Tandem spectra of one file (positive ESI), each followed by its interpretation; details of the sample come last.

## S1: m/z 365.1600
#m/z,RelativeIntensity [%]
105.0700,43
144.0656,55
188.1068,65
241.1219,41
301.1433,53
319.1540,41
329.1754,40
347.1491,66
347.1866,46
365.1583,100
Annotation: Likely formula C19H24O7 ([M+H]+, ion C19H25O7+). Confidence 0.86. It comes off at 6.2 min.
Peaks:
- 105.0700 = C8H9+
- 241.1219 = C16H17O2+
- 301.1433 = C18H21O4+
- 319.1540 = C18H23O5+
- 347.1491 = C19H23O6+
- 365.1583 = C19H25O7+ precursor

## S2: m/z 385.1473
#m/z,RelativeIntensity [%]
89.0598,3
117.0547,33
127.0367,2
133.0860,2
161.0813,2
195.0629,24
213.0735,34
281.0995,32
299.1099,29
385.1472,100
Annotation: Tentatively CC(O)CC(=O)OC(C)CC(=O)OC(C)CC(=O)OC(C)CC(=O)O (C16H26O9, [M+Na]+). Confidence 0.56. It comes off at 6.2 min.
Peaks:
- 89.0598 = C4H9O2+
- 117.0547 = C5H9O3+
- 127.0367 = C4H8NaO3+
- 133.0860 = C6H13O3+
- 161.0813 = C7H13O4+
- 195.0629 = C8H12NaO4+
- 213.0735 = C8H14NaO5+
- 281.0995 = C12H18NaO6+
- 299.1099 = C12H20NaO7+
- 385.1472 = C16H26NaO9+ precursor
Ranked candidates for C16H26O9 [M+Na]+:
- CC(O)CC(=O)OC(C)CC(=O)OC(C)CC(=O)OC(C)CC(=O)O (0.56)
- none of these (0.44)

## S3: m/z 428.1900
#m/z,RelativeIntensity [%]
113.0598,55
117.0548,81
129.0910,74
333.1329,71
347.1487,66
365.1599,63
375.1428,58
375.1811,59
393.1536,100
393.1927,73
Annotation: Likely formula C20H26O9 ([M+NH4]+, ion C20H30NO9+). Confidence 0.81. It comes off at 6.2 min.
Peaks:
- 113.0598 = C6H9O2+
- 117.0548 = C5H9O3+
- 129.0910 = C7H13O2+
- 333.1329 = C18H21O6+
- 347.1487 = C19H23O6+
- 365.1599 = C19H25O7+
- 393.1536 = C20H25O8+

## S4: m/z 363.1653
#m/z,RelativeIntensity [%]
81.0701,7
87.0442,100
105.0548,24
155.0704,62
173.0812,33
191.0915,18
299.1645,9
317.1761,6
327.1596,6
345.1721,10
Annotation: Tentatively CC(O)CC(=O)OC(C)CC(=O)OC(C)CC(=O)OC(C)CC(=O)O (C16H26O9, [M+H]+). Class: Carboxylic acids and derivatives. Confidence 0.50. It comes off at 6.2 min.
Peaks:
- 81.0701 = C6H9+
- 87.0442 = C4H7O2+
- 105.0548 = C4H9O3+
- 155.0704 = C8H11O3+
- 173.0812 = C8H13O4+
- 191.0915 = C8H15O5+
Ranked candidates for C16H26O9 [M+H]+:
- CC(O)CC(=O)OC(C)CC(=O)OC(C)CC(=O)OC(C)CC(=O)O (0.50)
- none of these (0.50)

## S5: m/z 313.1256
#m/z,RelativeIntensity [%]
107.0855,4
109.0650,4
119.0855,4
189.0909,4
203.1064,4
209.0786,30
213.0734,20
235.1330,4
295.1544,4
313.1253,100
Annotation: Likely formula C13H22O7 ([M+Na]+, ion C13H22NaO7+). A better scan would help confirm this. Confidence 0.85. It comes off at 6.2 min.
Peaks:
- 107.0855 = C8H11+
- 109.0650 = C7H9O+
- 119.0855 = C9H11+
- 189.0909 = C12H13O2+
- 209.0786 = C9H14NaO4+
- 213.0734 = C8H14NaO5+
- 313.1253 = C13H22NaO7+ precursor
Ranked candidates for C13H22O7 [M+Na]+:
- COC(=O)CC(C)OC(=O)CC(C)OC(=O)CC(C)O (0.10)
- none of these (0.90)

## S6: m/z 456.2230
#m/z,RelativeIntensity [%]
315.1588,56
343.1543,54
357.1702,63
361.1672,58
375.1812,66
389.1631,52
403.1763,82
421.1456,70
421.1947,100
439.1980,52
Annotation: Ion formula C22H34NO9+; adduct and structure open. Confidence 0.98. It comes off at 6.3 min.
Peaks:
- 315.1588 = C19H23O4+
- 343.1543 = C20H23O5+
- 357.1702 = C21H25O5+
- 375.1812 = C21H27O6+
- 403.1763 = C22H27O7+
- 439.1980 = C22H31O9+

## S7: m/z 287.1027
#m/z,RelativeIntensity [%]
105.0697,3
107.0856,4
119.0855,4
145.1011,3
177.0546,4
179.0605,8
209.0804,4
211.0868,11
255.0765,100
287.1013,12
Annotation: Likely formula C15H14N2O4 ([M+H]+, ion C15H15N2O4+). Class: Harmala alkaloids. Confidence 0.85. It comes off at 6.3 min.
Peaks:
- 177.0546 = C10H9O3+
- 179.0605 = C12H7N2+
- 211.0868 = C13H11N2O+
- 255.0765 = C14H11N2O3+
- 287.1013 = C15H15N2O4+ precursor
Ranked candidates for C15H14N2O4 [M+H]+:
- COC(OC)c1nc(C(=O)O)cc2c1[nH]c1ccccc12 (in silico) (0.19)
- none of these (0.81)

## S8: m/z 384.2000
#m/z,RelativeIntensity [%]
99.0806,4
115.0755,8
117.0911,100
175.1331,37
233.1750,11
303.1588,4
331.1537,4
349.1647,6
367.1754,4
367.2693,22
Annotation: Likely formula C19H26O7 ([M+NH4]+, ion C19H30NO7+). Confidence 0.90. It comes off at 6.3 min.
Peaks:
- 99.0806 = C6H11O+
- 115.0755 = C6H11O2+
- 117.0911 = C6H13O2+
- 175.1331 = C9H19O3+
- 233.1750 = C12H25O4+
- 349.1647 = C19H25O6+
- 367.1754 = C19H27O7+

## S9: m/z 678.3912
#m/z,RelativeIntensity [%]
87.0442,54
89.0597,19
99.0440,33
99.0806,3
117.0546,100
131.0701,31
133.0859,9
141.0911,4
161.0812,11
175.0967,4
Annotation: Tentatively COC(=O)CCOCCOCCOCCOCCOCCOCCOCCOCCOCCOCCOCCOCC(=O)OC or a related isomer (C29H56O16, [M+NH4]+). Class: Carboxylic acids and derivatives. Confidence 0.50. It comes off at 6.3 min.
Peaks:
- 87.0442 = C4H7O2+
- 89.0597 = C4H9O2+
- 99.0440 = C5H7O2+
- 117.0546 = C5H9O3+
- 131.0701 = C6H11O3+
- 133.0859 = C6H13O3+
- 161.0812 = C7H13O4+
Ranked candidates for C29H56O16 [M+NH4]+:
- COC(=O)CCOCCOCCOCCOCCOCCOCCOCCOCCOCCOCCOCCOCC(=O)OC (0.37)
- COC(=O)CCOCCOCCOCCOCCOCCOCCOCCOCCOCCOCCOCCOCCC(=O)O (0.25)
- CC(=O)OCCOCCOCCOCCOCCOCCOCCOCCOCCOCCOCCOCCOCCC(=O)O (0.07)
- COC(=O)COCCOCCOCCOCCOCCOCCOCCOCCOCCOCCOCCOCCOC(C)=O (0.04)
- none of these (0.27)

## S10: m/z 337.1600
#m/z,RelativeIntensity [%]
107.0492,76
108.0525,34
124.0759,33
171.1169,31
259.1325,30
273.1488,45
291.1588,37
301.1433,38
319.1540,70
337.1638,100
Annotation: Low-mass fragments fit 171.1169 C13H15+, 124.0759 C7H10NO+, 107.0492 C7H7O+. It comes off at 6.3 min.

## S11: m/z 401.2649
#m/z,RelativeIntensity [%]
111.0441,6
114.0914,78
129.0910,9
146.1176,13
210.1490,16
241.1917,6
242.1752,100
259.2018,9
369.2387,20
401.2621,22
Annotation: Tentatively COC(=O)CCCCCNC(=O)CCCCC(=O)NCCCCCC(=O)OC or a related isomer (C20H36N2O6, [M+H]+). Class: Fatty Acyls. Confidence 0.52. It comes off at 6.3 min.
Peaks:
- 111.0441 = C6H7O2+
- 114.0914 = C6H12NO+
- 129.0910 = C7H13O2+
- 146.1176 = C7H16NO2+
- 210.1490 = C12H20NO2+
- 241.1917 = C13H25N2O2+
- 242.1752 = C13H24NO3+
- 259.2018 = C13H27N2O3+
- 369.2387 = C19H33N2O5+
- 401.2621 = C20H37N2O6+ precursor

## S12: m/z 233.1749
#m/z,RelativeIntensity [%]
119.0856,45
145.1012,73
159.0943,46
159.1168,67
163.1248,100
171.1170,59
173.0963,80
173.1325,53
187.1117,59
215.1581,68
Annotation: Unassigned. It comes off at 6.3 min.

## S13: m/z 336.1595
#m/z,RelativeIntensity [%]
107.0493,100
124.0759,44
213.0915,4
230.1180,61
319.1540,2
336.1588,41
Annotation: Tentatively 2-[[bis[(2-hydroxyphenyl)methyl]amino]methyl]phenol, Oc1ccccc1CN(Cc1ccccc1O)Cc1ccccc1O or a related isomer (C21H21NO3, [M+H]+). Confidence 0.51. It comes off at 6.4 min.
Peaks:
- 107.0493 = C7H7O+
- 124.0759 = C7H10NO+
- 230.1180 = C14H16NO2+
- 336.1588 = C21H22NO3+ precursor
Ranked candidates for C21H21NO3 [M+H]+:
- 2-[[bis[(2-hydroxyphenyl)methyl]amino]methyl]phenol, Oc1ccccc1CN(Cc1ccccc1O)Cc1ccccc1O (0.29)
- none of these (0.71)

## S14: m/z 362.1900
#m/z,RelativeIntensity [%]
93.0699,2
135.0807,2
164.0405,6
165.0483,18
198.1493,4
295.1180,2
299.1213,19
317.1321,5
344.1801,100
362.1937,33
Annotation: Ion formula probably C19H28N3O2S+. Confidence 0.52. It comes off at 6.4 min.
Peaks:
- 165.0483 = C8H9N2S+
- 299.1213 = C17H19N2OS+
- 317.1321 = C17H21N2O2S+
- 344.1801 = C19H26N3OS+
- 362.1937 = C19H28N3O2S+ precursor

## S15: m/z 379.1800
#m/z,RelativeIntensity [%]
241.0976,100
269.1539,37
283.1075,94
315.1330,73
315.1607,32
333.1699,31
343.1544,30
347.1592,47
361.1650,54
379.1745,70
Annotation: No annotation. It comes off at 6.4 min.

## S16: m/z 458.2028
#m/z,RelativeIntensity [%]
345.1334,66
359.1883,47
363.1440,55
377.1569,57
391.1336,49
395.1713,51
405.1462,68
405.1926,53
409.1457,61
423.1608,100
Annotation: Ion formula C21H32NO10+; adduct and structure open. Confidence 0.99. It comes off at 6.4 min.
Peaks:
- 345.1334 = C19H21O6+
- 363.1440 = C19H23O7+
- 395.1713 = C20H27O8+

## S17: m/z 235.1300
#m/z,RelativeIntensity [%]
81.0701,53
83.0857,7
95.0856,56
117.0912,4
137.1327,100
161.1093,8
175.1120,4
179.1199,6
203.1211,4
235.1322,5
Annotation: Ion formula probably C12H20NaO3+. This spectrum alone may not be enough to confirm it. Confidence 0.60. It comes off at 6.4 min.
Peaks:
- 81.0701 = C6H9+
- 83.0857 = C6H11+
- 95.0856 = C7H11+
- 117.0912 = C6H13O2+
- 137.1327 = C10H17+
- 235.1322 = C12H20NaO3+ precursor

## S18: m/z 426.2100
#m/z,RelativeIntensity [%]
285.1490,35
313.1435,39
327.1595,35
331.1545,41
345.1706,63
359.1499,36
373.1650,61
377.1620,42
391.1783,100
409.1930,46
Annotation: No annotation. It comes off at 6.4 min.

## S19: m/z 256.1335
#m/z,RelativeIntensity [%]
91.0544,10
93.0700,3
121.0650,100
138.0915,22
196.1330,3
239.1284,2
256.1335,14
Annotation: Tentatively N-[2-(4-hydroxyphenyl)ethyl]-2-phenylacetamide, O=C(Cc1ccccc1)NCCc1ccc(O)cc1 (C16H17NO2, [M+H]+). Confidence 0.68. It comes off at 6.5 min.
Peaks:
- 91.0544 = C7H7+
- 121.0650 = C8H9O+
- 138.0915 = C8H12NO+
- 256.1335 = C16H18NO2+ precursor
Ranked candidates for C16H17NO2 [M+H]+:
- N-[2-(4-hydroxyphenyl)ethyl]-2-phenylacetamide, O=C(Cc1ccccc1)NCCc1ccc(O)cc1 (0.68)
- none of these (0.32)

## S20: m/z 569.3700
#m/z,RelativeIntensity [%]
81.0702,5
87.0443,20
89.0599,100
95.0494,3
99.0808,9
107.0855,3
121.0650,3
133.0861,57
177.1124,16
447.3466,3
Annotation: Low-mass fragments fit 133.0861 C6H13O3+, 99.0808 C6H11O+, 89.0599 C4H9O2+, 87.0443 C4H7O2+. Formula candidates: C31H53O9+ 0.34. It comes off at 6.5 min.

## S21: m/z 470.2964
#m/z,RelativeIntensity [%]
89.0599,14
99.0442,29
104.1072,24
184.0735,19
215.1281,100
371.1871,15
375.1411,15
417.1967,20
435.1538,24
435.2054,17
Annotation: Ion formula C21H44NO10+; adduct and structure open. A better scan would help confirm this. Some main peaks are unassigned, so the spectrum may be mixed. It comes off at 6.5 min.

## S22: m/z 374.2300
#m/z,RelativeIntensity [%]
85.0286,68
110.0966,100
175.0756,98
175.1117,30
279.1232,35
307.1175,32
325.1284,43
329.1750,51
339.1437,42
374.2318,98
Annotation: Low-mass fragments fit 110.0966 C7H12N+, 85.0286 C4H5O2+. It comes off at 6.5 min.

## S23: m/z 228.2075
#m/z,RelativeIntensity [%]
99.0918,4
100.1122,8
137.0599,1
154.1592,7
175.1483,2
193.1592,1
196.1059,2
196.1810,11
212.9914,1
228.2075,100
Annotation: Ion formula probably C12H26N3O+. Confidence 0.51. It comes off at 6.5 min.
Peaks:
- 99.0918 = C5H11N2+
- 100.1122 = C6H14N+
- 154.1592 = C10H20N+
- 196.1810 = C11H22N3+
- 228.2075 = C12H26N3O+ precursor

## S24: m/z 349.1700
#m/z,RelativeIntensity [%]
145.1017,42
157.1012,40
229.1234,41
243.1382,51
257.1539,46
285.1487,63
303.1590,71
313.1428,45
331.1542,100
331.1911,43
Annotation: Likely calcium adduct ion: CaC15H32NO3Cl+. Confidence 0.51. It comes off at 6.5 min.

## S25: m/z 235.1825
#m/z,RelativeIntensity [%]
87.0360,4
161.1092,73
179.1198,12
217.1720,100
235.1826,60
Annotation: Likely formula C12H27O2P ([M+H]+, ion C12H28O2P+). Confidence 0.82. It comes off at 6.5 min.
Peaks:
- 179.1198 = C8H20O2P+
- 235.1826 = C12H28O2P+ precursor

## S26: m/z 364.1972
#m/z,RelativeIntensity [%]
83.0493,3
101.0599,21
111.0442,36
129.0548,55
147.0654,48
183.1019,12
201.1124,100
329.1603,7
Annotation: Tentatively 6-[4-(5-carboxypentanoyloxy)butoxy]-6-oxohexanoic acid, O=C(O)CCCCC(=O)OCCCCOC(=O)CCCCC(=O)O (C16H26O8, [M+NH4]+). Class: Carboxylic acids and derivatives. Confidence 0.63. It comes off at 6.6 min.
Peaks:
- 101.0599 = C5H9O2+
- 111.0442 = C6H7O2+
- 129.0548 = C6H9O3+
- 147.0654 = C6H11O4+
- 183.1019 = C10H15O3+
- 201.1124 = C10H17O4+
- 329.1603 = C16H25O7+
Ranked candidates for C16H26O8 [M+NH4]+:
- 6-[4-(5-carboxypentanoyloxy)butoxy]-6-oxohexanoic acid, O=C(O)CCCCC(=O)OCCCCOC(=O)CCCCC(=O)O (0.63)
- 6-[3-(5-carboxypentanoyloxy)butoxy]-6-oxohexanoic acid, CC(CCOC(=O)CCCCC(=O)O)OC(=O)CCCCC(=O)O (0.15)
- none of these (0.22)

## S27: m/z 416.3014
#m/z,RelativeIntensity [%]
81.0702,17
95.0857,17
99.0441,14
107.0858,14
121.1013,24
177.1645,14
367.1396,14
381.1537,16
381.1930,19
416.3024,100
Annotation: Ion formula probably C22H42NO6+. A better scan would help confirm this. It comes off at 6.6 min.

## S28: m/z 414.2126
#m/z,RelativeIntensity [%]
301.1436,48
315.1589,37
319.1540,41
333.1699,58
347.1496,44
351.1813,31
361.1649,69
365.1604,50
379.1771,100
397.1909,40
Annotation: Likely formula C20H28O8 ([M+NH4]+, ion C20H32NO8+). Confidence 0.96. It comes off at 6.6 min.
Peaks:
- 301.1436 = C18H21O4+
- 315.1589 = C19H23O4+
- 319.1540 = C18H23O5+
- 333.1699 = C19H25O5+
- 347.1496 = C19H23O6+
- 351.1813 = C19H27O6+
- 361.1649 = C20H25O6+
- 365.1604 = C19H25O7+

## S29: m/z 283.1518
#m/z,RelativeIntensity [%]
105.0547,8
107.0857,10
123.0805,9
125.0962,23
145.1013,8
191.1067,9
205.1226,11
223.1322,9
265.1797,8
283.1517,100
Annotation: Low-mass fragments fit 145.1013 C11H13+, 125.0962 C8H13O+, 107.0857 C8H11+, 105.0547 C4H9O3+. Formula candidates: C13H24NaO5+ 0.25. It comes off at 6.6 min.

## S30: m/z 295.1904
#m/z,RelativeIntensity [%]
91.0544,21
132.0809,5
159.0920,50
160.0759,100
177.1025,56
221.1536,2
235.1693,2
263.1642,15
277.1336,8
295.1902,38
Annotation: Ion formula C17H27O4+; adduct and structure open. A better scan would help confirm this. Some main peaks are unassigned, so the spectrum may be mixed. It comes off at 6.7 min.

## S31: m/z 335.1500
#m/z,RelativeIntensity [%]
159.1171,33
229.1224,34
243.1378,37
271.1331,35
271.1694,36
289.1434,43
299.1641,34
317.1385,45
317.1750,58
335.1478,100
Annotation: Likely formula C18H22O6 ([M+H]+, ion C18H23O6+). Confidence 0.72. It comes off at 6.7 min.
Peaks:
- 159.1171 = C12H15+
- 229.1224 = C15H17O2+
- 243.1378 = C16H19O2+
- 271.1331 = C17H19O3+
- 289.1434 = C17H21O4+
- 317.1385 = C18H21O5+
- 335.1478 = C18H23O6+ precursor

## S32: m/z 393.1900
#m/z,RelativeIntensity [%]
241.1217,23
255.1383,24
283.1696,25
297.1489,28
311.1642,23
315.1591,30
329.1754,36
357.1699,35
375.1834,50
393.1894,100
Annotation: Likely formula C21H28O7 ([M+H]+, ion C21H29O7+). Class: Prenol lipids. Confidence 0.88. It comes off at 6.7 min.
Peaks:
- 241.1217 = C16H17O2+
- 255.1383 = C17H19O2+
- 283.1696 = C19H23O2+
- 297.1489 = C19H21O3+
- 311.1642 = C20H23O3+
- 315.1591 = C19H23O4+
- 329.1754 = C20H25O4+
- 357.1699 = C21H25O5+
- 393.1894 = C21H29O7+ precursor

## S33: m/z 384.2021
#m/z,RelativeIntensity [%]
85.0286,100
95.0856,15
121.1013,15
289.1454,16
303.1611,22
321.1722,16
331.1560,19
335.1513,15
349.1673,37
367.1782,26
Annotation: Ion formula probably C19H30NO7+. A better scan would help confirm this. Confidence 0.86. It comes off at 6.7 min.
Peaks:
- 85.0286 = C4H5O2+
- 95.0856 = C7H11+
- 121.1013 = C9H13+

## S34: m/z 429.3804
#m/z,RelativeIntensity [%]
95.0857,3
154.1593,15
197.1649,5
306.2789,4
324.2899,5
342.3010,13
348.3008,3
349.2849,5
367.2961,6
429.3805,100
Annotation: Low-mass fragments fit 154.1593 C10H20N+, 95.0857 C7H11+. Formula candidates: C23H49N4O3+ 0.17. It comes off at 6.8 min.

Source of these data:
Source given for the study: environmental samples
Mass spectrometer: Q Exactive
Setting: coral reef, Moorea
Extract: solid-phase extraction (PPL)
Material: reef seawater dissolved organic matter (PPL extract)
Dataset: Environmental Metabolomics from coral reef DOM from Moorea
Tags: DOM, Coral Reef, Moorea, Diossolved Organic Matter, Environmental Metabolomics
